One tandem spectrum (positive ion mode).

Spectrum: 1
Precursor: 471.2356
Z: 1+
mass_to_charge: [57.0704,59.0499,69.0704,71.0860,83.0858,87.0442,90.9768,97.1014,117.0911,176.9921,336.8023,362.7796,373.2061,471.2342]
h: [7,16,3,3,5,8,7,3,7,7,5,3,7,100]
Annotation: By mass alone: 117.0911 C6H13O2+, 97.1014 C7H13+, 87.0442 C4H7O2+, 83.0858 C6H11+, 71.0860 C5H11+, 69.0704 C5H9+, 59.0499 C3H7O+, 57.0704 C4H9+. No confident formula. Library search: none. It comes off at 39.9 min.

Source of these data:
Source: Bathymodiolus puteoserpentis
Acquired on: Q Exactive
Preparation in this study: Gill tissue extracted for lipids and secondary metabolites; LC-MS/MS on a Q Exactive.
Material: gill tissue
Project: Bathymodiolus comp
